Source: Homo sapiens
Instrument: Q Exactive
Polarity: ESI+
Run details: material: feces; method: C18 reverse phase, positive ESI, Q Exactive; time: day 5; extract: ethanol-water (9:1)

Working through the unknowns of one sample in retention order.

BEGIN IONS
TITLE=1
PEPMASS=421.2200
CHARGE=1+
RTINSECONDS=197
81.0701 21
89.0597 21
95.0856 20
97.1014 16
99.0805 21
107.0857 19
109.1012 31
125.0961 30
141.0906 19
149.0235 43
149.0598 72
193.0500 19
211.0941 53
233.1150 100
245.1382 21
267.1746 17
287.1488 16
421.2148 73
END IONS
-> Fragments with one fitting formula: 109.1012 C8H13+, 107.0857 C8H11+, 97.1014 C7H13+, 95.0856 C7H11+, 89.0597 C4H9O2+, 81.0701 C6H9+. Possible markers: 89.0597 (polyethylene glycol unit). Tentative formulas, best first: C21H34NaO7+ (score 0.16, explains 96%). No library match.

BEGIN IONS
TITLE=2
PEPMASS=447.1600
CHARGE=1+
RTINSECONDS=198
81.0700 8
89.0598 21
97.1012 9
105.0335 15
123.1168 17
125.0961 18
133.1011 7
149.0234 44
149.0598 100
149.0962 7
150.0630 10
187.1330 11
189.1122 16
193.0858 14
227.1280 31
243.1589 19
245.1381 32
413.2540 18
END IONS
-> Fragments with one fitting formula: 133.1011 C10H13+, 123.1168 C9H15+, 97.1012 C7H13+, 89.0598 C4H9O2+, 81.0700 C6H9+. Possible markers: 89.0598 (polyethylene glycol unit). Tentative formulas, best first: C18H27N2O11+ (score 0.23, explains 95%). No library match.

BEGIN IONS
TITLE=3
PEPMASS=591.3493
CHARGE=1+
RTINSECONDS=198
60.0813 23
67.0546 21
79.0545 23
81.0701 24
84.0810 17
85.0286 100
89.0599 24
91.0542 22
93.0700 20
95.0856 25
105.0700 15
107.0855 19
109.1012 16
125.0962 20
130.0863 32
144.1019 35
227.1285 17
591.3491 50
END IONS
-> Fragments with one fitting formula: 109.1012 C8H13+, 107.0855 C8H11+, 105.0700 C8H9+, 95.0856 C7H11+, 93.0700 C7H9+, 91.0542 C7H7+, 89.0599 C4H9O2+, 85.0286 C4H5O2+, 84.0810 C5H10N+, 81.0701 C6H9+, 79.0545 C6H7+, 67.0546 C5H7+, 60.0813 C3H10N+. Possible markers: 91.0542 (benzyl or tropylium), 89.0599 (polyethylene glycol unit), 85.0286 (the acylcarnitine marker). No confident formula. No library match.

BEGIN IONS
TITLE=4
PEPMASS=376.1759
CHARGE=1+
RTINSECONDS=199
81.0701 21 C6H9+
95.0856 32 C7H11+
105.0334 20 C7H5O+
107.0855 23 C8H11+
109.1011 20 C8H13+
121.1011 20 C9H13+
123.0805 17 C8H11O+
125.0961 35 C8H13O+
127.1116 18 C8H15O+
133.1016 18 C10H13+
137.0959 18 C9H13O+
149.0598 100 C9H9O2+
155.1065 48 C9H15O2+
165.0548 69 C9H9O3+
167.1069 35 C10H15O2+
193.0498 27 C10H9O4+
213.1118 21 C11H17O4+
341.1960 20
END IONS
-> Best ion formula, uncertain: C20H26NO6+. A better scan would help confirm this.

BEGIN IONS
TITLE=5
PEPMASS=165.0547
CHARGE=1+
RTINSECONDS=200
105.0336 2
106.0368 2
121.0284 54 C7H5O2+ loss of C2H4O
122.0317 4
124.0869 17
165.0547 100 C9H9O3+ (precursor)
END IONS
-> Best ion formula, uncertain: C9H9O3+.

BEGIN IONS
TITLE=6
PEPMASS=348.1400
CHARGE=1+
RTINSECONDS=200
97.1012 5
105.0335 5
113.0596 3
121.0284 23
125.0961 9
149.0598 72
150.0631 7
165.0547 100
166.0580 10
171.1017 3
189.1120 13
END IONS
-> Tentative formulas, best first: C13H22N3O8+ (score 0.50, explains 96%). If right, neutral C13H21N3O8, [M+H]+. If C13H22N3O8+: main product ions: 189.1120 C9H17O4+, 165.0547 C9H9O3+, 149.0598 C9H9O2+, 125.0961 C8H13O+, 121.0284 C7H5O2+, 105.0335 C7H5O+, 97.1012 C7H13+. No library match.

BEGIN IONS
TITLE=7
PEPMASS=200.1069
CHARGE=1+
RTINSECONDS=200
69.0703 1 C5H9+
74.0967 2
81.0700 1 C6H9+
88.9685 1
95.0856 1 C7H11+
106.0652 5 C7H8N+ loss of C6H6O
107.0738 1
107.0854 1 C8H11+ loss of C5H3NO
108.0443 7 C6H6NO+ loss of C7H8
109.0523 15 C6H7NO+•
110.0556 1
128.9509 3
135.9454 1
146.9614 2
153.9559 1
158.9615 1
183.0800 1 C13H11O+ loss of NH3
200.1069 100 C13H14NO+ (precursor)
END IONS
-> C13H14NO+; most likely C13H13NO as [M+H]+. No structure assigned. Class: Benzene and substituted derivatives.
Ranked candidates for C13H13NO [M+H]+: p-(p-Toluidino)phenol, Cc1ccc(Nc2ccc(O)cc2)cc1: 0.16 | 4-(2-methylanilino)phenol, Cc1ccccc1Nc1ccc(O)cc1: 0.03 | none of these: 0.81

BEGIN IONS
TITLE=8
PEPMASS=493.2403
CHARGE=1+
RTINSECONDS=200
81.0701 4 C6H9+
89.0597 4 C4H9O2+
93.0697 2 C7H9+
95.0854 4 C7H11+
97.1014 2 C7H13+
107.0855 3 C8H11+
109.1012 2 C8H13+
119.0856 2 C9H11+
125.0961 4 C8H13O+
133.0859 2 C6H13O3+
133.1011 2 C10H13+
145.1015 2 C11H13+
165.0912 2 C10H13O2+
175.1120 2 C12H15O+
249.1094 18 C12H18NaO4+
250.1127 3
305.1348 6 C15H22NaO5+
493.2397 100 C24H38NaO9+ (precursor)
END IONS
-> C24H38NaO9+; most likely C24H38O9 as [M+Na]+. No structure assigned.

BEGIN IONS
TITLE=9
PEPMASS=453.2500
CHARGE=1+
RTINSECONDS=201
67.0545 3 C5H7+
81.0701 3 C6H9+
83.0856 2 C6H11+
93.0698 3 C7H9+
95.0856 5 C7H11+
97.1012 5 C7H13+
107.0854 4 C8H11+
109.1012 3 C8H13+
121.1011 3 C9H13+
125.0961 6 C8H13O+
135.1168 6 C10H15+
145.1010 4 C11H13+
163.1118 8 C11H15O+
209.1151 5
227.1279 17 C12H19O4+
381.3155 4
399.3260 3
453.2460 100 C24H37O8+ (precursor)
END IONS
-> Best ion formula, uncertain: C24H37O8+. This ion alone may not settle the call.

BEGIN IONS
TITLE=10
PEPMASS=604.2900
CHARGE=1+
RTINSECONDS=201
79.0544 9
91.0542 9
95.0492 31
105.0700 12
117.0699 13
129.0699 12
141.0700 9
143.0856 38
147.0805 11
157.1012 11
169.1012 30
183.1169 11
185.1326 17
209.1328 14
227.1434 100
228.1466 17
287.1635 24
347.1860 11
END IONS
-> Fragments with one fitting formula: 169.1012 C13H13+, 157.1012 C12H13+, 143.0856 C11H11+, 141.0700 C11H9+, 129.0699 C10H9+, 117.0699 C9H9+, 105.0700 C8H9+, 91.0542 C7H7+, 79.0544 C6H7+. Tentative formulas, best first: C35H42NO8+ (score 0.14, explains 95%). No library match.

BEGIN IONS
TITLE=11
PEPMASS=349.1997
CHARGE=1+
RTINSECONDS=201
83.0857 4
97.1012 11 C7H13+
105.0336 10 C7H5O+
107.0856 3
121.0284 11 C7H5O2+
125.0961 20 C8H13O+
143.1067 4 C8H15O2+
149.0598 98 C9H9O2+
150.0632 15
165.0547 100 C9H9O3+
166.0580 15
171.1016 8 C9H15O3+
189.1121 34 C9H17O4+
190.1156 4
279.2316 3
313.2014 4
349.1988 14 C20H29O5+ (precursor)
END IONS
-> Best ion formula, uncertain: C20H29O5+. A better scan would help confirm this.

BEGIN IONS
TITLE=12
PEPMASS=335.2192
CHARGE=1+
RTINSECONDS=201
57.0704 7 C4H9+
67.0546 8 C5H7+
69.0701 4 C5H9+
81.0701 12 C6H9+
83.0858 4 C6H11+
85.0649 7 C5H9O+
93.0699 6 C7H9+
95.0856 9 C7H11+
96.0888 4
97.1012 5 C7H13+
107.0856 4 C8H11+
109.1012 6 C8H13+
121.1012 5 C9H13+
125.0961 7 C8H13O+
189.1119 7 C9H17O4+
280.2346 12
317.2091 7 C20H29O3+ loss of H2O
335.2192 100 C20H31O4+ (precursor)
END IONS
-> The ion is C20H31O4+. A better scan would help confirm this.

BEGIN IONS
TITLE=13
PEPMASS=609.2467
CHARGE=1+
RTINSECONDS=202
81.0702 40 C6H9+
87.0442 23 C4H7O2+
89.0598 90 C4H9O2+
93.0700 27 C7H9+
95.0857 25 C7H11+
105.0700 32 C8H9+
107.0855 25 C8H11+
119.0858 31 C9H11+
125.0960 22 C8H13O+
126.0220 100
133.0861 59 C6H13O3+
140.0684 55
143.0855 57 C11H11+
169.1013 27 C13H13+
227.1465 41
489.2090 30
549.2321 46
609.2500 62 C28H42NaO13+ (precursor)
END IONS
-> Best ion formula, uncertain: C28H42NaO13+.

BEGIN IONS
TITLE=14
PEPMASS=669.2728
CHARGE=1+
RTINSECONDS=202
67.0546 28 C5H7+
79.0545 21 C6H7+
81.0701 20 C6H9+
89.0599 30 C4H9O2+
91.0542 20 C7H7+
95.0492 56 C6H7O+
105.0698 26 C8H9+
129.0697 24 C10H9+
131.0856 25 C10H11+
141.0698 34 C11H9+
143.0856 28 C11H11+
167.0850 18 C13H11+
169.1013 100 C13H13+
185.1330 20 C14H17+
227.1434 69 C16H19O+
549.2285 22 C26H38NaO11+
609.2513 27 C28H42NaO13+ loss of C2H4O2
669.2748 54 C30H46NaO15+ (precursor)
END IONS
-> C30H46NaO15+; most likely C30H46O15 as [M+Na]+. No structure assigned. This ion alone may not settle the call.

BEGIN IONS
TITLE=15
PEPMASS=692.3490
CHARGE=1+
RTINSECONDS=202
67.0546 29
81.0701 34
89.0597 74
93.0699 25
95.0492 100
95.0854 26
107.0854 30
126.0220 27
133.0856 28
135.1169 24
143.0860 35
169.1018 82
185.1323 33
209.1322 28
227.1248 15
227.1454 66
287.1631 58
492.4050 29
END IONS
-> Fragments with one fitting formula: 169.1018 C13H13+, 143.0860 C11H11+, 135.1169 C10H15+, 107.0854 C8H11+, 95.0854 C7H11+, 93.0699 C7H9+, 89.0597 C4H9O2+, 81.0701 C6H9+, 67.0546 C5H7+. Possible markers: 89.0597 (polyethylene glycol unit). No confident formula. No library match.

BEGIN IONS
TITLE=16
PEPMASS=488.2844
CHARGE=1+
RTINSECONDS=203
67.0545 5 C5H7+
81.0700 6 C6H9+
93.0699 7 C7H9+
95.0855 8 C7H11+
97.1012 9 C7H13+
107.0855 9 C8H11+
121.1013 5 C9H13+
125.0961 17 C8H13O+
135.1168 13 C10H15+
145.1013 6 C11H13+
163.1118 24 C11H15O+
189.1121 12 C9H17O4+
227.1279 100 C12H19O4+
228.1312 11
245.1381 29 C12H21O5+
283.1534 10 C15H23O5+
453.2480 24 C24H37O8+ loss of H2O + NH3
454.2518 7
END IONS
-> Best ion formula, uncertain: C24H42NO9+. This ion alone may not settle the call.

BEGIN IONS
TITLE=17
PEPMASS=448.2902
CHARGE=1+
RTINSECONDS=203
81.0700 17 C6H9+
83.0857 14 C6H11+
93.0700 10 C7H9+
95.0855 9 C7H11+
97.1013 23 C7H13+
107.0855 11 C8H11+
123.1169 35 C9H15+
125.0961 33 C8H13O+
133.0647 17 C9H9O+
133.1010 14 C10H13+
187.1329 21 C10H19O3+
189.1123 33 C9H17O4+
227.1278 100 C12H19O4+
228.1305 11
243.1588 26 C13H23O4+
245.1381 40 C12H21O5+
413.2534 65 C22H37O7+ loss of H2O + NH3
414.2574 17
END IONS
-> Best ion formula, uncertain: C22H42NO8+.

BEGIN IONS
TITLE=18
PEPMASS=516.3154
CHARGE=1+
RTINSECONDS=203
67.0546 50 C5H7+
81.0700 86 C6H9+
89.0596 61 C4H9O2+
93.0700 60 C7H9+
95.0854 100 C7H11+
97.1011 44 C7H13+
99.0441 47 C5H7O2+
105.0699 52 C8H9+
107.0857 69 C8H11+
109.1013 65 C8H13+
119.0854 44 C9H11+
121.1013 63 C9H13+
125.0961 69 C8H13O+
133.1015 57 C10H13+
135.1169 48 C10H15+
162.1124 47 C7H16NO3+
163.1118 43 C11H15O+
227.1278 89 C12H19O4+
END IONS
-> Best ion formula, uncertain: C26H46NO9+.

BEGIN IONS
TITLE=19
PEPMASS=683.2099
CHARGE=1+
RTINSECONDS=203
84.0444 5
89.0598 15 C4H9O2+
95.0855 5 C7H11+
126.0550 14
133.0859 6 C6H13O3+
138.0549 9
204.0868 17
353.0999 100
354.1036 16
END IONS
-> The ion is C36H36NaO12+. A better scan would help confirm this.

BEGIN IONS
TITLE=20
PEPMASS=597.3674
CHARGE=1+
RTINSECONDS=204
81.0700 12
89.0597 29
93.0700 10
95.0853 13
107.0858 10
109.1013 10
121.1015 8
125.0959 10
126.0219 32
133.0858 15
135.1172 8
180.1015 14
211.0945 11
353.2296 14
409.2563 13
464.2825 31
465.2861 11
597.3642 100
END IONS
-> Fragments with one fitting formula: 135.1172 C10H15+, 121.1015 C9H13+, 109.1013 C8H13+, 107.0858 C8H11+, 95.0853 C7H11+, 93.0700 C7H9+, 89.0597 C4H9O2+, 81.0700 C6H9+. Possible markers: 89.0597 (polyethylene glycol unit). No confident formula. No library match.

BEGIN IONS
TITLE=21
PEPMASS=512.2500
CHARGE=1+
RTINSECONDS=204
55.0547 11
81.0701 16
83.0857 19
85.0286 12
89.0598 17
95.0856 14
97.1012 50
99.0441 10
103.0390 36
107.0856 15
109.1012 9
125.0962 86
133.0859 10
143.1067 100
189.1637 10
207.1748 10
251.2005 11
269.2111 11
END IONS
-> Fragments with one fitting formula: 109.1012 C8H13+, 107.0856 C8H11+, 103.0390 C4H7O3+, 97.1012 C7H13+, 95.0856 C7H11+, 89.0598 C4H9O2+, 85.0286 C4H5O2+, 83.0857 C6H11+, 81.0701 C6H9+, 55.0547 C4H7+. Possible markers: 89.0598 (polyethylene glycol unit). Tentative formulas, best first: C25H38NO10+ (score 0.28, explains 100%). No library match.

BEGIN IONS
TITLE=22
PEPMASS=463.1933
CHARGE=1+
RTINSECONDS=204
81.0701 6 C6H9+
95.0855 5 C7H11+
125.0961 4 C8H13O+
126.0220 17
135.1168 4 C10H15+
141.0183 4 C6H5O4+
147.1168 7 C11H15+
161.1326 6 C12H17+
175.1480 4 C13H19+
191.1068 5 C12H15O2+
201.1637 5 C15H21+
205.1225 4 C13H17O2+
208.0642 4
215.1797 4 C16H23+
233.0785 4 C11H14NaO4+
339.2690 5
347.1102 13 C16H20NaO7+
463.1935 100 C22H32NaO9+ (precursor)
END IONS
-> Best ion formula, uncertain: C22H32NaO9+. A better scan would help confirm this.

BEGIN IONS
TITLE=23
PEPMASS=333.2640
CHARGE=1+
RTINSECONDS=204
57.0704 34 C4H9+
67.0546 42 C5H7+
69.0702 21 C5H9+
71.0859 21 C5H11+
81.0700 60 C6H9+
83.0857 20 C6H11+
93.0700 20 C7H9+
95.0856 55 C7H11+
109.1012 41 C8H13+
121.1012 28 C9H13+
123.1168 20 C9H15+
125.0960 23 C8H13O+
135.1168 21 C10H15+
149.0598 100
150.0632 20
173.1177 22 C9H17O3+
279.2311 74 C18H31O2+ loss of 3 H2O
280.2344 20
END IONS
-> The ion is C18H37O5+. Class: Fatty Acyls.

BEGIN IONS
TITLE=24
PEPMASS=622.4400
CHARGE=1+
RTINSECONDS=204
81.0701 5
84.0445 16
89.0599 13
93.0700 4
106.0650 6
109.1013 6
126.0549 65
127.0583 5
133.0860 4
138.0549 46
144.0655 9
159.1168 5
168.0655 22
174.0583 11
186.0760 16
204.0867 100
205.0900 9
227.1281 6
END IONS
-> Fragments with one fitting formula: 144.0655 C6H10NO3+, 109.1013 C8H13+, 106.0650 C7H8N+, 89.0599 C4H9O2+, 84.0445 C4H6NO+, 81.0701 C6H9+. Possible markers: 84.0445 (glutamate or glutamine fragment). Tentative formulas, best first: C32H65NO8P+ (score 0.18, explains 97%). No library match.

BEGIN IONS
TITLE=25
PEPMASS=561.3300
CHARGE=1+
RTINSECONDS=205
59.0497 10 C3H7O+
67.0546 10 C5H7+
81.0701 16 C6H9+
83.0855 9 C6H11+
89.0597 18 C4H9O2+
95.0856 23 C7H11+
97.1011 9 C7H13+
107.0854 15 C8H11+
109.1014 11 C8H13+
121.1010 9 C9H13+
123.0810 11 C8H11O+
125.0960 16 C8H13O+
126.0221 18
133.1009 8 C10H13+
135.1166 9 C10H15+
227.1282 11 C12H19O4+
503.3158 8
561.3267 100 C28H49O11+ (precursor)
END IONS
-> Best ion formula, uncertain: C28H49O11+.
